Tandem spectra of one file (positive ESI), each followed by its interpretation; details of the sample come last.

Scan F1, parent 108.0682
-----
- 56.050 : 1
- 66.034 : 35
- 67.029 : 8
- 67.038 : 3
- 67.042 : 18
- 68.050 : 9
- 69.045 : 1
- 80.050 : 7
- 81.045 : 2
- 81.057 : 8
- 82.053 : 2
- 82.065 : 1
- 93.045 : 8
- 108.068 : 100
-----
Mass differences fit HCN to 81.057. Small ions: 93.045 C5H5N2+, 80.050 C5H6N+, 68.050 C4H6N+, 67.029 C3H3N2+, 66.034 C4H4N+. No confident formula. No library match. Elutes at 467 s.

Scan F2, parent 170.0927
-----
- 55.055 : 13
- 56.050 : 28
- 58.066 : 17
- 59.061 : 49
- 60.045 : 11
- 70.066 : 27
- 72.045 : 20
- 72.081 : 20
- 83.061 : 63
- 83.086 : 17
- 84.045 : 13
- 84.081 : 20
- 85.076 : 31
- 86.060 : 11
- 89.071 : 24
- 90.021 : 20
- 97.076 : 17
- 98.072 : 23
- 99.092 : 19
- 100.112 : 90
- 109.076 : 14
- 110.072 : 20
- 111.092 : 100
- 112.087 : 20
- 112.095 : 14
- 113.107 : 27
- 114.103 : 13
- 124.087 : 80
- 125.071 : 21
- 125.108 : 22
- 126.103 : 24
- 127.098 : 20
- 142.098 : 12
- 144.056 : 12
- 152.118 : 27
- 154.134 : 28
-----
C7H12N3O2+; most likely C7H11N3O2 as [M+H]+. No structure assigned. (p = 0.79). Elutes at 464 s.
Structure candidates, most likely first: 1-Methyl-L-histidine, Cn1cnc(CC(N)C(=O)O)c1 as [M+H]+ 0.06 | 3-methylhistidine, C[n+]1c[nH]cc1CC(N)C(=O)O as [M+H]+ 0.06 | 2-(1H-imidazol-5-ylmethylamino)propanoic acid, CC(NCc1cnc[nH]1)C(=O)O as [M+H]+ 0.04 | something else 0.84
Peaks: 55.055 C4H7+ | 56.050 C3H6N+ | 58.066 C3H8N+ | 59.061 C2H7N2+ | 60.045 C2H6NO+ | 70.066 C4H8N+ | 72.045 C3H6NO+ (loss of C4H6N2O) | 72.081 C4H10N+ (loss of C3H2N2O2) | 83.061 C4H7N2+ (loss of C3H5NO2) | 83.086 C6H11+ (loss of CHN3O2) | 84.045 C4H6NO+ (loss of C3H6N2O) | 84.081 C5H10N+ (loss of C2H2N2O2) | 85.076 C4H9N2+ (loss of C3H3NO2) | 86.060 C4H8NO+ (loss of C3H4N2O) | 89.071 C3H9N2O+ (loss of C4H3NO) | 97.076 C5H9N2+ (loss of C2H3NO2) | 98.072 C4H8N3+ (loss of C3H4O2) | 99.092 C5H11N2+ (loss of C2HNO2) | 109.076 C6H9N2+ (loss of CH3NO2) | 110.072 C5H8N3+ (loss of C2H4O2) | 111.092 C6H11N2+ (loss of CHNO2) | 112.087 C5H10N3+ (loss of C2H2O2) | 114.103 C5H12N3+ (loss of C2O2) | 124.087 C6H10N3+ (loss of CH2O2) | 125.071 C6H9N2O+ (loss of CH3NO) | 126.103 C6H12N3+ (loss of CO2) | 142.098 C6H12N3O+ (loss of CO)

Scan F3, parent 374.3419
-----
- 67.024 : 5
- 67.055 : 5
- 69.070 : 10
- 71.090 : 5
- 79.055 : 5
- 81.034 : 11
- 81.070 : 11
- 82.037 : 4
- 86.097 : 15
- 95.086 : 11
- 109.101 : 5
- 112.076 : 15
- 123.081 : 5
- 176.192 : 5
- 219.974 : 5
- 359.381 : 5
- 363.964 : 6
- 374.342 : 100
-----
Tentatively the lipid FA 20:3 amide of piperidine (C25H43NO, [M+H]+). (p = 0.51). Elutes at 462 s.
Peaks: 67.055 C5H7+ | 69.070 C5H9+ | 79.055 C6H7+ | 81.034 C5H5O+ | 81.070 C6H9+ | 86.097 C5H12N+ | 95.086 C7H11+ | 109.101 C8H13+ | 112.076 C6H10NO+ | 123.081 C8H11O+ | 374.342 C25H44NO+ precursor

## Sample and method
Organism: Homo sapiens
Instrument: Q Exactive
Study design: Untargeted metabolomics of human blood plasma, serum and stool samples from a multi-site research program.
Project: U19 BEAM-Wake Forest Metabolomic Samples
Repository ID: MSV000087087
